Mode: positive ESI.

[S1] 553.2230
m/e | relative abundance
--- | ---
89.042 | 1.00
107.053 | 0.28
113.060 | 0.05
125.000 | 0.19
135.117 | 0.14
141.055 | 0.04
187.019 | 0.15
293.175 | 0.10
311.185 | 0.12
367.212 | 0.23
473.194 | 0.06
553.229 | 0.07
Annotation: Tentative formulas, best first: C29H38NaO7S+ (score 0.53, explains 100%). If right, neutral C29H38O7S, [M+Na]+. Under C29H38NaO7S+: fragment formulas: 367.212 C20H31O6+, 311.185 C17H27O5+, 293.175 C17H25O4+, 141.055 C7H9O3+, 135.117 C10H15+, 113.060 C6H9O2+, 107.053 C4H11OS+, 89.042 C4H9S+. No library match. Observed at 431 s.

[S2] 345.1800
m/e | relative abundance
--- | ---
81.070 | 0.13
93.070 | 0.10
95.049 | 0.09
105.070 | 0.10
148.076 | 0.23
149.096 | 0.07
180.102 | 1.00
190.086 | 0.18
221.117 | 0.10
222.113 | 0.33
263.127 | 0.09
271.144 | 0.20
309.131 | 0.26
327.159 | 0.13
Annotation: Small ions: 149.096 C10H13O+, 105.070 C8H9+, 95.049 C6H7O+, 93.070 C7H9+, 81.070 C6H9+. Tentative formulas, best first: C19H25N2O4+ (score 0.10, explains 82%). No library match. Observed at 434 s.

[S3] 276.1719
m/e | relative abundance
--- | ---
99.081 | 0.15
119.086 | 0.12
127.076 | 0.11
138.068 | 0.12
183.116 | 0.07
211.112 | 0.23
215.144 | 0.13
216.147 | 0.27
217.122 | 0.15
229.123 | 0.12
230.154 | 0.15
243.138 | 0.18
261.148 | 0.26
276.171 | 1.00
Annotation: Small ions: 127.076 C7H11O2+, 119.086 C9H11+, 99.081 C6H11O+. Formula: undetermined. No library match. Observed at 440 s.

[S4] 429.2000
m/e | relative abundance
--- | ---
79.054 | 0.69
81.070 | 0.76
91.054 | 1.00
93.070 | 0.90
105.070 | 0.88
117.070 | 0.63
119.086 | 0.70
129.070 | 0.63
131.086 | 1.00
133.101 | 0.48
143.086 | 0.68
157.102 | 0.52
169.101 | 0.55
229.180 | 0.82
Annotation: Small ions: 169.101 C13H13+, 157.102 C12H13+, 143.086 C11H11+, 133.101 C10H13+, 131.086 C10H11+, 129.070 C10H9+, 119.086 C9H11+, 117.070 C9H9+, 105.070 C8H9+, 93.070 C7H9+, 91.054 C7H7+, 81.070 C6H9+, 79.054 C6H7+. Commonly read as 91.054 (benzyl or tropylium), though other structures fit. Formula: undetermined. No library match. Observed at 449 s.

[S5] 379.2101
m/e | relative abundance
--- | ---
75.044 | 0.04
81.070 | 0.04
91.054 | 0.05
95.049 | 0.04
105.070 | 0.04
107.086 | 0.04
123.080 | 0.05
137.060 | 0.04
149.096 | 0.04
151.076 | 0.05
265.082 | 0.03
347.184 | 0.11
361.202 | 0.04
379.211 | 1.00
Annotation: Losses from the precursor: CH4O to 347.184. Small ions: 149.096 C10H13O+, 137.060 C8H9O2+, 123.080 C8H11O+, 107.086 C8H11+, 105.070 C8H9+, 95.049 C6H7O+, 91.054 C7H7+, 81.070 C6H9+, 75.044 C3H7O2+. Commonly read as 91.054 (benzyl or tropylium), though other structures fit. Formula: undetermined. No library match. Observed at 455 s.

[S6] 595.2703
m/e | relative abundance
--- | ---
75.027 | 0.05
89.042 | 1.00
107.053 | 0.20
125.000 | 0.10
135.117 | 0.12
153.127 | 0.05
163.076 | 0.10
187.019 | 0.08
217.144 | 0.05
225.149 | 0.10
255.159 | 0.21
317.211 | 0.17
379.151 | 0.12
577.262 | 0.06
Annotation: Small ions: 135.117 C10H15+. Tentative formulas, best first: C32H44NaO7S+ (score 0.31, explains 93%). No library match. Observed at 461 s.

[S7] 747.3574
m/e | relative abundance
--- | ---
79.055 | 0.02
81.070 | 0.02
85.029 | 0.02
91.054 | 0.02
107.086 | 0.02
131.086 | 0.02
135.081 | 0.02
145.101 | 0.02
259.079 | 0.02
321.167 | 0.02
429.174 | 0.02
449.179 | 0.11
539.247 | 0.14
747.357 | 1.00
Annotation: Small ions: 145.101 C11H13+, 135.081 C9H11O+, 131.086 C10H11+, 107.086 C8H11+, 91.054 C7H7+, 85.029 C4H5O2+, 81.070 C6H9+, 79.055 C6H7+. Commonly read as 91.054 (benzyl or tropylium), though other structures fit. Tentative formulas, best first: C37H56NaO14+ (score 0.11, explains 96%). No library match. Observed at 468 s.

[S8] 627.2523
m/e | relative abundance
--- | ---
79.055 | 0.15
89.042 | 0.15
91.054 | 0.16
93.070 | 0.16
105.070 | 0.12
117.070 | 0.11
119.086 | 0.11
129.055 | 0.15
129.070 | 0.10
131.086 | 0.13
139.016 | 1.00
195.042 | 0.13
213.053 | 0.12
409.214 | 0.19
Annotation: Small ions: 131.086 C10H11+, 129.070 C10H9+, 129.055 C6H9O3+, 119.086 C9H11+, 117.070 C9H9+, 105.070 C8H9+, 93.070 C7H9+, 91.054 C7H7+, 79.055 C6H7+. Commonly read as 91.054 (benzyl or tropylium), though other structures fit. Formula: undetermined. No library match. Observed at 487 s.

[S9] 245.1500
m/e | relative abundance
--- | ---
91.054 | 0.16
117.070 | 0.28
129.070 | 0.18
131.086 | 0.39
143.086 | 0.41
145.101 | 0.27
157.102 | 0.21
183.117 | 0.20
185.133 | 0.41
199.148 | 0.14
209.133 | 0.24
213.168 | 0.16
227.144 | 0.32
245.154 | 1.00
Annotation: Small ions: 91.054 C7H7+. Commonly read as 91.054 (benzyl or tropylium), though other structures fit. Formula: undetermined. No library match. Observed at 498 s.

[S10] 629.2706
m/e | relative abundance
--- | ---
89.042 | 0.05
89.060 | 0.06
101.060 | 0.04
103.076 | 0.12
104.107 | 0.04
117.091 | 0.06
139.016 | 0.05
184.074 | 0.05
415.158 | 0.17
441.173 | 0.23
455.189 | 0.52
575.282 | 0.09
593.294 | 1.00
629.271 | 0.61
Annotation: Losses from the precursor: HCl to 593.294. Small ions: 117.091 C6H13O2+, 103.076 C5H11O2+, 89.060 C4H9O2+. Formula: undetermined. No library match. Observed at 506 s.

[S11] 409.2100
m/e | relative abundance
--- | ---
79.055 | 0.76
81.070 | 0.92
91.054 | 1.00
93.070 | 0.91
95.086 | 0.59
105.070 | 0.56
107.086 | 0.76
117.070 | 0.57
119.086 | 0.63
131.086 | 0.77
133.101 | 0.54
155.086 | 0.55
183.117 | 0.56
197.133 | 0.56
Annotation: Small ions: 155.086 C12H11+, 133.101 C10H13+, 131.086 C10H11+, 119.086 C9H11+, 117.070 C9H9+, 107.086 C8H11+, 105.070 C8H9+, 95.086 C7H11+, 93.070 C7H9+, 91.054 C7H7+, 81.070 C6H9+, 79.055 C6H7+. Commonly read as 91.054 (benzyl or tropylium), though other structures fit. Tentative formulas, best first: C22H30N2NaO4+ (score 0.10, explains 100%). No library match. Observed at 516 s.

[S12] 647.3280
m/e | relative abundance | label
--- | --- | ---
91.054 | 0.49 | C7H7+
105.070 | 0.34 | C8H9+
107.086 | 0.30 | C8H11+
117.055 | 0.66 | C5H9O3+
119.086 | 0.40 | C9H11+
121.101 | 0.41 | C9H13+
131.086 | 0.55 | C10H11+
133.101 | 1.00 | C10H13+
135.117 | 0.30 | C10H15+
145.101 | 0.49 | C11H13+
147.117 | 0.71 | C11H15+
171.117 | 0.33 | C13H15+
213.164 | 0.74 | C16H21+
231.175 | 0.56 | C16H23O+
Annotation: Ion formula probably C31H51O14+. Observed at 517 s.

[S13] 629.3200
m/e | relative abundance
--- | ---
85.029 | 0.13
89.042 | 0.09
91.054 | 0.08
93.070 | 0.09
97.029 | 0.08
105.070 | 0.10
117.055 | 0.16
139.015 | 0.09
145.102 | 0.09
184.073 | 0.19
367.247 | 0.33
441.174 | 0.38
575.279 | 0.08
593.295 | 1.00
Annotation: Small ions: 145.102 C11H13+, 117.055 C5H9O3+, 105.070 C8H9+, 97.029 C5H5O2+, 93.070 C7H9+, 91.054 C7H7+, 85.029 C4H5O2+. Formula: undetermined. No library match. Observed at 517 s.

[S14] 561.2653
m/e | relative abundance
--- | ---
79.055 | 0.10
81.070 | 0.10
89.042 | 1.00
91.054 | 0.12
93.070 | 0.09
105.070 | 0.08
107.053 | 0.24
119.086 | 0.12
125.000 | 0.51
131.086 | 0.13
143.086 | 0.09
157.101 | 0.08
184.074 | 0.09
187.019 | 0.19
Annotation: Small ions: 157.101 C12H13+, 143.086 C11H11+, 131.086 C10H11+, 119.086 C9H11+, 105.070 C8H9+, 93.070 C7H9+, 91.054 C7H7+, 81.070 C6H9+, 79.055 C6H7+. Tentative formulas, best first: C27H46O8PS+ (score 0.12, explains 93%). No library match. Observed at 535 s.

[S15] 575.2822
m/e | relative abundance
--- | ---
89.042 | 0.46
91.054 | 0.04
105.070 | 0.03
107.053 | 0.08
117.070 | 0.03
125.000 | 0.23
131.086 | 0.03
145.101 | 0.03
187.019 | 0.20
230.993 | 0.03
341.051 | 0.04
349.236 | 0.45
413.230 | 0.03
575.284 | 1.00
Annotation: Small ions: 145.101 C11H13+, 131.086 C10H11+, 117.070 C9H9+, 105.070 C8H9+, 91.054 C7H7+. Formula: undetermined. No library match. Observed at 562 s.

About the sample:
Source: Pseudo-nitzschia delicatissima
Mass spectrometer: Q-Exactive
This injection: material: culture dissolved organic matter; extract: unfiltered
Dataset: Pseudonitzschia Metabolomes
Accession: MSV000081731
